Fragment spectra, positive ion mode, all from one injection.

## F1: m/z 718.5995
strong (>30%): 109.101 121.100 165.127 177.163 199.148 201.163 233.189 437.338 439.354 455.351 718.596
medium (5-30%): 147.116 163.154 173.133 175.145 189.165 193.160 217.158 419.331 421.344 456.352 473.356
C44H80NO6+; most likely C44H76O6 as [M+NH4]+. No structure assigned. Retention 18.1 min.
Fragment ions: 109.101 C8H13+; 165.127 C11H17O+; 173.133 C13H17+; 177.163 C13H21+; 189.165 C14H21+; 199.148 C15H19+; 201.163 C15H21+; 217.158 C15H21O+; 233.189 C16H25O+; 718.596 C44H80NO6+ (precursor)

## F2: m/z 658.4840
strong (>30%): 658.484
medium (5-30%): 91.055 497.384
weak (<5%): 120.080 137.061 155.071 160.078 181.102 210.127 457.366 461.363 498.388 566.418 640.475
Neutral losses: H2O to 640.475. Fragments with one fitting formula: 155.071 C8H11O3+, 91.055 C7H7+. Often a marker: 91.055 (benzyl or tropylium); isomers are possible. Retention 18.4 min.

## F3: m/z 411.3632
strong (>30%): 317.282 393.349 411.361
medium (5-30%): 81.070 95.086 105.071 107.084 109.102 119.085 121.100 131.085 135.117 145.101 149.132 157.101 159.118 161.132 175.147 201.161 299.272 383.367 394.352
Composition C29H47O+; not identified further. Retention 18.2 min.
Fragment ions: 81.070 C6H9+; 95.086 C7H11+; 119.085 C9H11+; 131.085 C10H11+; 145.101 C11H13+; 157.101 C12H13+; 299.272 C22H35+; 383.367 C28H47+ loss of CO; 393.349 C29H45+ loss of H2O; 411.361 C29H47O+ (precursor)

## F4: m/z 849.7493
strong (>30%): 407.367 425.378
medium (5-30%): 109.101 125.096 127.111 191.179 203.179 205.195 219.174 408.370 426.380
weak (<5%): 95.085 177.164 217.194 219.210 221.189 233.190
Composition C60H97O2+; not identified further. This scan alone may not settle the call. Retention 18.3 min.
Fragment ions: 109.101 C8H13+; 125.096 C8H13O+; 127.111 C8H15O+; 177.164 C13H21+; 191.179 C14H23+; 203.179 C15H23+; 205.195 C15H25+; 219.174 C15H23O+; 221.189 C15H25O+; 233.190 C16H25O+; 407.367 C30H47+; 425.378 C30H49O+

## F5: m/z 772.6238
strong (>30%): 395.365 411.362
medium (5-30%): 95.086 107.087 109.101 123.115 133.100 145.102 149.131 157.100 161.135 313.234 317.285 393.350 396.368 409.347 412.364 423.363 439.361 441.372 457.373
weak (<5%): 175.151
Fragments with one fitting formula: 157.100 C12H13+, 145.102 C11H13+, 109.101 C8H13+, 95.086 C7H11+. Retention 18.2 min.

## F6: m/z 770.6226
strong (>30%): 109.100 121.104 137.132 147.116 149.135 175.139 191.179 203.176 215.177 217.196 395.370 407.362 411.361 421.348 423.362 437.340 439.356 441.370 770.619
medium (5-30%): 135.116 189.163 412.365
Fragments with one fitting formula: 137.132 C10H17+. Retention 18.2 min.

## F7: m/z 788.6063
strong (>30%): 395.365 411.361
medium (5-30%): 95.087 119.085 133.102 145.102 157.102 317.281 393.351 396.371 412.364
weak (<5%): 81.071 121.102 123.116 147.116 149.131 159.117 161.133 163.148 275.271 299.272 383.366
Fragments with one fitting formula: 145.102 C11H13+, 119.085 C9H11+. Retention 18.2 min.

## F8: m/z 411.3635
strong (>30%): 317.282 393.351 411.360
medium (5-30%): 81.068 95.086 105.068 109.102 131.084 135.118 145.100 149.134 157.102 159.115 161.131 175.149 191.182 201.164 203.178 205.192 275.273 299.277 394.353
Neutral losses: H2O to 393.351. Fragments with one fitting formula: 157.102 C12H13+, 109.102 C8H13+, 95.086 C7H11+. Retention 18.2 min.

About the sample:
Source given for the study: eudicotyledons
Instrument: Maxis II q-TOF
Preparation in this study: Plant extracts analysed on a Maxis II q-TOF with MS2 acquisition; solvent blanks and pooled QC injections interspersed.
Title: Various plant parts
Tags: Euphorbia, LC-MS
MassIVE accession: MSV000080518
